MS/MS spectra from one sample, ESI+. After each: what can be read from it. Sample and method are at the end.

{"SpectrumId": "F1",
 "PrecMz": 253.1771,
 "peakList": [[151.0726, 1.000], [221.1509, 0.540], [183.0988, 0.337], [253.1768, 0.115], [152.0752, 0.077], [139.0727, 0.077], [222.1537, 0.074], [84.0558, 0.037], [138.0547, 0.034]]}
Losses from the precursor: CH4O to 221.1509. No confident formula. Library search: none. Retention time: 331 s.

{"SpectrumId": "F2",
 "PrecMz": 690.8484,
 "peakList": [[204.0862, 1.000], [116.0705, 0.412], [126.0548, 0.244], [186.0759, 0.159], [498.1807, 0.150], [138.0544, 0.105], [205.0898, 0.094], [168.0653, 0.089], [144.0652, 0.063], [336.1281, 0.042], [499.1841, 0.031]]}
Small ions: 168.0653 C8H10NO3+, 144.0652 C6H10NO3+, 126.0548 C6H8NO2+, 116.0705 C5H10NO2+. No confident formula. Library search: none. Retention time: 321 s.

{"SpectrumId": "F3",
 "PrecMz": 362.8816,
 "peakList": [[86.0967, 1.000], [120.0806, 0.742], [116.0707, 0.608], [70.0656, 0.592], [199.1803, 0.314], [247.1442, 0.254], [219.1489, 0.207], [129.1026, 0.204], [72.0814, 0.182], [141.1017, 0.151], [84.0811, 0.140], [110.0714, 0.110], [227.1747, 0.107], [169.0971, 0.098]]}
Small ions: 129.1026 C6H13N2O+, 120.0806 C8H10N+, 116.0707 C5H10NO2+, 86.0967 C5H12N+, 84.0811 C5H10N+, 72.0814 C4H10N+, 70.0656 C4H8N+. Commonly read as 120.0806 (phenylalanine immonium), 86.0967 (leucine or isoleucine immonium), 70.0656 (proline immonium), though other structures fit. No confident formula. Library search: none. Retention time: 270 s.

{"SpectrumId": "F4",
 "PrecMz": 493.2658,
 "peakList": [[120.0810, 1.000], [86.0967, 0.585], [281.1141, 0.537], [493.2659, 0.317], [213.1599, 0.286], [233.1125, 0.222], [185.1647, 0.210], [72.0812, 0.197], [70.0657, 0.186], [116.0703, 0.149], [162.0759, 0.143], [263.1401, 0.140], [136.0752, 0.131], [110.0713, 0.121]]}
Small ions: 120.0810 C8H10N+, 116.0703 C5H10NO2+, 86.0967 C5H12N+, 72.0812 C4H10N+, 70.0657 C4H8N+. Commonly read as 120.0810 (phenylalanine immonium), 86.0967 (leucine or isoleucine immonium), 70.0657 (proline immonium), though other structures fit. No confident formula. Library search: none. Retention time: 302 s.

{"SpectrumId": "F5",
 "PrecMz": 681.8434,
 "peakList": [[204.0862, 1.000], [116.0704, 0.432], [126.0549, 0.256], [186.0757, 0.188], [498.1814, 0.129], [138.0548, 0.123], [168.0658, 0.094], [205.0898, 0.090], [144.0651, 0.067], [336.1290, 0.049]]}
Small ions: 168.0658 C8H10NO3+, 144.0651 C6H10NO3+, 138.0548 C7H8NO2+, 126.0549 C6H8NO2+, 116.0704 C5H10NO2+. No confident formula. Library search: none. Retention time: 321 s.

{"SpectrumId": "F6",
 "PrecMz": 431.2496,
 "peakList": [[86.0966, 1.000, "C5H12N+"], [143.1182, 0.496, "C7H15N2O+"], [72.0812, 0.357, "C4H10N+"], [431.2504, 0.334, "C19H35N4O7+ (precursor)"], [70.0654, 0.320, "C4H8N+"], [229.1548, 0.307, "C11H21N2O3+"], [171.1128, 0.247, "C8H15N2O2+"], [201.1236, 0.242, "C9H17N2O3+"], [173.1284, 0.233, "C8H17N2O2+"], [116.0708, 0.230, "C5H10NO2+"], [162.0763, 0.210, "C6H12NO4+"], [261.1443, 0.202, "C11H21N2O5+"], [215.1387, 0.164, "C10H19N2O3+"], [129.1022, 0.162, "C6H13N2O+"]]}
Best ion formula, uncertain: C19H35N4O7+. This scan alone may not settle the call. (p = 0.67). Retention time: 279 s.

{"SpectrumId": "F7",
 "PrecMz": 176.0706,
 "peakList": [[130.0651, 1.000, "C9H8N+ indolylmethyl (quinolinium)"], [176.0696, 0.117, "C10H10NO2+ (precursor)"], [103.0545, 0.103, "C8H7+"], [131.0682, 0.085]]}
Likely Indole-3-acetic acid, O=C(O)Cc1c[nH]c2ccccc12 (C10H9NO2, [M+H]+). (p = 0.71). Retention time: 328 s.
Possible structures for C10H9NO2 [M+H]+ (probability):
Indole-3-acetic acid, O=C(O)Cc1c[nH]c2ccccc12 (71%)
not listed (29%)

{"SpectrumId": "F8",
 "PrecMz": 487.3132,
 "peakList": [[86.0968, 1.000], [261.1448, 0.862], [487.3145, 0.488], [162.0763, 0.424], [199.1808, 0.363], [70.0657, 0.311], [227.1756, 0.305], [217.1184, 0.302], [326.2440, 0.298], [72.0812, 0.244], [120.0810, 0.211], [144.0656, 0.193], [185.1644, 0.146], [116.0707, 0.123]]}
Small ions: 144.0656 C6H10NO3+, 120.0810 C8H10N+, 116.0707 C5H10NO2+, 86.0968 C5H12N+, 72.0812 C4H10N+, 70.0657 C4H8N+. Commonly read as 120.0810 (phenylalanine immonium), 86.0968 (leucine or isoleucine immonium), 70.0657 (proline immonium), though other structures fit. No confident formula. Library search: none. Retention time: 313 s.

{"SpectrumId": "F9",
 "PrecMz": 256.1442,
 "peakList": [[256.1446, 1.000, "C15H18N3O+ (precursor)"], [130.0650, 0.641, "C9H8N+"], [228.1502, 0.465], [157.0759, 0.391, "C10H9N2+"], [72.0812, 0.136, "C4H10N+"], [169.0764, 0.134, "C11H9N2+"], [211.1231, 0.126, "C14H15N2+"], [158.0807, 0.074], [229.1537, 0.066], [131.0675, 0.063], [155.0604, 0.049, "C10H7N2+"], [156.0670, 0.035]]}
Best ion formula, uncertain: C15H18N3O+. (p = 0.88). Retention time: 340 s.

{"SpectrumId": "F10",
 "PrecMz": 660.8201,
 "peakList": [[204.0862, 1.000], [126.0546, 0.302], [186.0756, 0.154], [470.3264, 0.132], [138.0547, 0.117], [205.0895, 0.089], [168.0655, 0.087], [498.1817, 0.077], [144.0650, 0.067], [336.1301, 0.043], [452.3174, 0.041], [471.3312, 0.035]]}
Small ions: 168.0655 C8H10NO3+, 144.0650 C6H10NO3+, 138.0547 C7H8NO2+, 126.0546 C6H8NO2+. No confident formula. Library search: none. Retention time: 344 s.

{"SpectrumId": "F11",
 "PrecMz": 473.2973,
 "peakList": [[86.0966, 1.000, "C5H12N+"], [261.1436, 0.473, "C11H21N2O5+"], [72.0811, 0.353, "C4H10N+"], [473.2973, 0.323, "C22H41N4O7+ (precursor)"], [162.0760, 0.295, "C6H12NO4+"], [185.1645, 0.287, "C10H21N2O+"], [70.0657, 0.224, "C4H8N+"], [213.1599, 0.218, "C11H21N2O2+"], [144.0654, 0.183, "C6H10NO3+"], [312.2283, 0.167, "C16H30N3O3+"], [116.0707, 0.140, "C5H10NO2+"], [229.1545, 0.139, "C11H21N2O3+"], [247.1286, 0.134, "C10H19N2O5+"], [275.1595, 0.104, "C12H23N2O5+"]]}
Best ion formula, uncertain: C22H41N4O7+. (p = 0.56). Retention time: 295 s.

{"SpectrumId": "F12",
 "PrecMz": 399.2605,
 "peakList": [[86.0966, 1.000, "C5H12N+"], [229.1545, 0.721, "C11H21N2O3+"], [284.1960, 0.469, "C14H26N3O3+"], [143.1173, 0.452, "C7H15N2O+"], [116.0705, 0.444, "C5H10NO2+"], [171.1123, 0.270, "C8H15N2O2+"], [70.0653, 0.232, "C4H8N+"], [72.0810, 0.183, "C4H10N+"], [270.1805, 0.159, "C13H24N3O3+"], [231.1697, 0.151, "C11H23N2O3+"], [285.1981, 0.110], [129.1016, 0.102, "C6H13N2O+"], [399.2592, 0.096, "C19H35N4O5+ (precursor)"], [230.1575, 0.095]]}
[M+H]+ of C19H34N4O5; a weak lead is Ile-Gly-Leu-Pro, CCC(C)C(N)C(=O)NCC(=O)NC(CC(C)C)C(=O)N1CCCC1C(=O)O or something close to it. (p = 0.51). Retention time: 320 s.

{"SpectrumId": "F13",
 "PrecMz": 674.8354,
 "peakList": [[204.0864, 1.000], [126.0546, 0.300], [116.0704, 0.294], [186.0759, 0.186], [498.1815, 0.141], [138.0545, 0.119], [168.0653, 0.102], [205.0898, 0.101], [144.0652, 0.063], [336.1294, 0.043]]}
Small ions: 168.0653 C8H10NO3+, 144.0652 C6H10NO3+, 116.0704 C5H10NO2+. No confident formula. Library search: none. Retention time: 344 s.

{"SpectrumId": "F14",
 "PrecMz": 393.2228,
 "peakList": [[273.1810, 1.000, "C13H25N2O4+"], [128.1070, 0.656, "C7H14NO+"], [86.0968, 0.405, "C5H12N+"], [120.0810, 0.374, "C8H10N+"], [393.2231, 0.256, "C17H33N2O8+ (precursor)"], [229.1188, 0.241, "C10H17N2O4+"], [72.0813, 0.235, "C4H10N+"], [114.0915, 0.221, "C6H12NO+"], [231.1704, 0.219, "C11H23N2O3+"], [116.0706, 0.166, "C5H10NO2+"], [70.0655, 0.151, "C4H8N+"], [274.1833, 0.134], [373.1969, 0.102], [110.0709, 0.096]]}
C17H33N2O8+; most likely C17H32N2O8 as [M+H]+. No structure assigned. Likely class: Carboxylic acids and derivatives. (p = 0.83). Retention time: 287 s.

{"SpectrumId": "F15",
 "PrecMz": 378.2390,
 "peakList": [[86.0965, 1.000, "C5H12N+"], [213.1593, 0.936, "C11H21N2O2+"], [185.1645, 0.750, "C10H21N2O+"], [120.0806, 0.491, "C8H10N+"], [72.0810, 0.323, "C4H10N+"], [70.0657, 0.142, "C4H8N+"], [166.0863, 0.131, "C9H12NO2+"], [265.1546, 0.127, "C14H21N2O3+"], [214.1631, 0.120], [186.1673, 0.118], [116.0703, 0.108, "C5H10NO2+"], [378.2383, 0.107, "C20H32N3O4+ (precursor)"], [233.1649, 0.075, "C14H21N2O+"], [84.0810, 0.060, "C5H10N+"]]}
[M+H]+ of C20H31N3O4; a weak lead is Leu-Val-Phe, CC(C)CC(N)C(=O)NC(C(=O)NC(Cc1ccccc1)C(=O)O)C(C)C or something close to it. Likely class: Polypeptides. (p = 0.52). Retention time: 324 s.
Possible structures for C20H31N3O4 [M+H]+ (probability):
Leu-Val-Phe, CC(C)CC(N)C(=O)NC(C(=O)NC(Cc1ccccc1)C(=O)O)C(C)C (18%)
Ile-Val-Phe, CCC(C)C(N)C(=O)NC(C(=O)NC(Cc1ccccc1)C(=O)O)C(C)C (9%)
Val-Ile-Phe, CCC(C)C(NC(=O)C(N)C(C)C)C(=O)NC(Cc1ccccc1)C(=O)O (3%)
not listed (70%)

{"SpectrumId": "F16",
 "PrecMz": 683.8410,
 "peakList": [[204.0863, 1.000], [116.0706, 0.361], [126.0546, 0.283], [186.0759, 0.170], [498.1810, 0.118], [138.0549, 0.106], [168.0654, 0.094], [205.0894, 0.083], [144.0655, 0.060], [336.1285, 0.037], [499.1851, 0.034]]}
Small ions: 168.0654 C8H10NO3+, 144.0655 C6H10NO3+, 138.0549 C7H8NO2+, 126.0546 C6H8NO2+, 116.0706 C5H10NO2+. No confident formula. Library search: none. Retention time: 325 s.

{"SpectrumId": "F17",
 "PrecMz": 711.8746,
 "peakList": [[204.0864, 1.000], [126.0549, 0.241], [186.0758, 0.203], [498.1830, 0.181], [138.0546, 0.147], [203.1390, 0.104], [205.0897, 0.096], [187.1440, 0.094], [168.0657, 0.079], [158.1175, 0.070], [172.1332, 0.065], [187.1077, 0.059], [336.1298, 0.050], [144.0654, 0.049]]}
Small ions: 172.1332 C9H18NO2+, 168.0657 C8H10NO3+, 158.1175 C8H16NO2+, 138.0546 C7H8NO2+, 126.0549 C6H8NO2+. No confident formula. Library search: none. Retention time: 349 s.

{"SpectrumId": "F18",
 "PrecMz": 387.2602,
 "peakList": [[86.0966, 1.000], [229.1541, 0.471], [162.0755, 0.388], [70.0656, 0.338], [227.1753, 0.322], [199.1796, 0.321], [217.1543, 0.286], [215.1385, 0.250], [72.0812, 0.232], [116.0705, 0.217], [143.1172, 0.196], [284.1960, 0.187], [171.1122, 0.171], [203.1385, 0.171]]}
Small ions: 116.0705 C5H10NO2+, 86.0966 C5H12N+, 72.0812 C4H10N+, 70.0656 C4H8N+. Commonly read as 86.0966 (leucine or isoleucine immonium), 70.0656 (proline immonium), though other structures fit. No confident formula. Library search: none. Retention time: 282 s.

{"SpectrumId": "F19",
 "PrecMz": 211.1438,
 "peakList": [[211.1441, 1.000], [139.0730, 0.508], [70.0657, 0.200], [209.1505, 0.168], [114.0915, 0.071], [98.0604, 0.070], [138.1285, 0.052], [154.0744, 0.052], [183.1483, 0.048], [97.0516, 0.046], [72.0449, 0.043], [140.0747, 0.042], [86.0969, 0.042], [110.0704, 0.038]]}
The ion is C11H19N2O2+. Retention time: 278 s.

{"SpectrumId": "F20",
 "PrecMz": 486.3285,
 "peakList": [[86.0967, 1.000, "C5H12N+"], [161.0919, 0.453, "C6H13N2O3+"], [144.0655, 0.373, "C6H10NO3+"], [486.3290, 0.351, "C23H44N5O6+ (precursor)"], [261.1450, 0.330, "C11H21N2O5+"], [70.0654, 0.324, "C4H8N+"], [274.1755, 0.308, "C12H24N3O4+"], [162.0758, 0.239, "C6H12NO4+"], [72.0810, 0.226, "C4H10N+"], [199.1806, 0.220, "C11H23N2O+"], [260.1606, 0.207, "C11H22N3O4+"], [185.1647, 0.178, "C10H21N2O+"], [217.1183, 0.177, "C9H17N2O4+"], [227.1752, 0.168, "C12H23N2O2+"]]}
Best ion formula, uncertain: C23H44N5O6+. The call may need more than this one scan. (p = 0.62). Retention time: 308 s.

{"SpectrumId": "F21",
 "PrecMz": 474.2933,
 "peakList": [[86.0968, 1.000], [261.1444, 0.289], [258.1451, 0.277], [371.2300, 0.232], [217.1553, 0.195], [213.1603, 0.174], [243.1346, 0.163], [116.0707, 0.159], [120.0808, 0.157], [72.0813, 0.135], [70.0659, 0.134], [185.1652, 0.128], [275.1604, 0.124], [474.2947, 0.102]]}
Small ions: 120.0808 C8H10N+, 116.0707 C5H10NO2+, 86.0968 C5H12N+, 72.0813 C4H10N+. Commonly read as 120.0808 (phenylalanine immonium), 86.0968 (leucine or isoleucine immonium), though other structures fit. No confident formula. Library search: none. Retention time: 313 s.

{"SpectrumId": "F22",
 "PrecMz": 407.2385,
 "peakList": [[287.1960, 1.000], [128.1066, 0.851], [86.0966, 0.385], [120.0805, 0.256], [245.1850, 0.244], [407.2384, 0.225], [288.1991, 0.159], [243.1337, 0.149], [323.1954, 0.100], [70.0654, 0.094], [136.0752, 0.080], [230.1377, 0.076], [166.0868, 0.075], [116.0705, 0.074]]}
Losses from the precursor: C6H10O5 to 245.1850. Small ions: 128.1066 C7H14NO+, 120.0805 C8H10N+, 116.0705 C5H10NO2+, 86.0966 C5H12N+, 70.0654 C4H8N+. Commonly read as 120.0805 (phenylalanine immonium), 86.0966 (leucine or isoleucine immonium), though other structures fit. Candidate ion formulas, none certain: C18H35N2O8+ (score 0.38, explains 85%). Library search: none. Retention time: 320 s.

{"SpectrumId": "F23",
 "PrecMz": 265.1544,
 "peakList": [[72.0811, 1.000, "C4H10N+"], [120.0806, 0.715, "C8H10N+"], [166.0859, 0.585, "C9H12NO2+"], [265.1539, 0.370, "C14H21N2O3+ (precursor)"], [116.0706, 0.210, "C5H10NO2+"], [263.1391, 0.089], [121.0837, 0.068], [73.0837, 0.062], [167.0893, 0.056], [103.0545, 0.054, "C8H7+"], [70.0654, 0.043, "C4H8N+"], [219.1495, 0.039]]}
C14H21N2O3+; most likely C14H20N2O3 as [M+H]+. No structure assigned. (p = 0.97). Retention time: 158 s.
Possible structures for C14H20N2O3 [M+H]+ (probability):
Valylphenylalanine, CC(C)C(N)C(=O)NC(Cc1ccccc1)C(=O)O (10%)
not listed (90%)

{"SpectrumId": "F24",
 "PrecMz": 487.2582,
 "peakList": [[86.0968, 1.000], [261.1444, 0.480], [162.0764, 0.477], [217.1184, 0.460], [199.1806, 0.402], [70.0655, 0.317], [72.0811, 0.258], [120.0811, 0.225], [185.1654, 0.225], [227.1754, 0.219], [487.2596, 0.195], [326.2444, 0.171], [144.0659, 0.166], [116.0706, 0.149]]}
Small ions: 144.0659 C6H10NO3+, 120.0811 C8H10N+, 116.0706 C5H10NO2+, 86.0968 C5H12N+, 72.0811 C4H10N+, 70.0655 C4H8N+. Commonly read as 120.0811 (phenylalanine immonium), 86.0968 (leucine or isoleucine immonium), 70.0655 (proline immonium), though other structures fit. No confident formula. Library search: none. Retention time: 314 s.

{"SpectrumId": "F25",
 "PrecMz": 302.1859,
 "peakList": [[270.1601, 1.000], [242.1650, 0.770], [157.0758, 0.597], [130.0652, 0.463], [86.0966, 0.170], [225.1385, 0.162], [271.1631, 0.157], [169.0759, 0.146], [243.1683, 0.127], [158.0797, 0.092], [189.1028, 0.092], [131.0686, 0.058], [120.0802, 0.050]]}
Losses from the precursor: CH4O to 270.1601, C2H4O2 to 242.1650. Candidate ion formulas, none certain: C17H24N3O2+ (score 0.89, explains 79%). Top candidate: [M+H]+ of C17H23N3O2. If C17H24N3O2+: peaks explained: 270.1601 C16H20N3O+, 242.1650 C15H20N3+, 225.1385 C15H17N2+, 169.0759 C11H9N2+, 157.0758 C10H9N2+, 130.0652 C9H8N+, 120.0802 C8H10N+, 86.0966 C5H12N+. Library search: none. Retention time: 341 s.

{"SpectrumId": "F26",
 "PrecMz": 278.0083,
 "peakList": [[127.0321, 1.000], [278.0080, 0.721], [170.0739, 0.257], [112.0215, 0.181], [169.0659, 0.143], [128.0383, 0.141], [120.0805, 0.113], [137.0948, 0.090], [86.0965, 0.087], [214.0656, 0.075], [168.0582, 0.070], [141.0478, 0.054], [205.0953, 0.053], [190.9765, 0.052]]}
No confident formula. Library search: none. Retention time: 125 s.

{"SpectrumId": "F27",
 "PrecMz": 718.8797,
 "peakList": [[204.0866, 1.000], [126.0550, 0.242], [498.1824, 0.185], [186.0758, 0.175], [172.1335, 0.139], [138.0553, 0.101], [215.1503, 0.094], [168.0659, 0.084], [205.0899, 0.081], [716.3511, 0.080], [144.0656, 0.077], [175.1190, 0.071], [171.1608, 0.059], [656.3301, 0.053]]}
Small ions: 172.1335 C9H18NO2+, 168.0659 C8H10NO3+, 144.0656 C6H10NO3+, 138.0553 C7H8NO2+, 126.0550 C6H8NO2+. No confident formula. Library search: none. Retention time: 348 s.

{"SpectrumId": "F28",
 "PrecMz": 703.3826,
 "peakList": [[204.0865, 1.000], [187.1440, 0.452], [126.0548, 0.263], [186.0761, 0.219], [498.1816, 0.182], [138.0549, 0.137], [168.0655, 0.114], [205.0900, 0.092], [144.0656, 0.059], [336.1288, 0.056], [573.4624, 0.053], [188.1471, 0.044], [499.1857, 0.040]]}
Small ions: 168.0655 C8H10NO3+, 144.0656 C6H10NO3+, 138.0549 C7H8NO2+, 126.0548 C6H8NO2+. No confident formula. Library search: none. Retention time: 348 s.

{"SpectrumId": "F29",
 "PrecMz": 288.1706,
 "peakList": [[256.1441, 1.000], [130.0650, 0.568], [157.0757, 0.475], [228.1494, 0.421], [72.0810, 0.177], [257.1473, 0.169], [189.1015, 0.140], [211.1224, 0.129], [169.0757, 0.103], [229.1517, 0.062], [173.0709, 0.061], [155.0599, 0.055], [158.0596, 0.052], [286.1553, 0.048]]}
Losses from the precursor: CH4O to 256.1441, C2H4O2 to 228.1494. Small ions: 157.0757 C10H9N2+, 130.0650 C9H8N+, 72.0810 C4H10N+. Commonly read as 130.0650 (indole methylene), though other structures fit. Candidate ion formulas, none certain: C16H22N3O2+ (score 0.19, explains 83%). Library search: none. Retention time: 341 s.

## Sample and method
Source: Melophlus (sponge)
Sample metadata: extract: dichloromethane-methanol (1:1); method: C18 reversed phase, positive ESI, Bruker ImpactII Qq-TOF; setting: Guam; material: frozen sponge tissue
Study: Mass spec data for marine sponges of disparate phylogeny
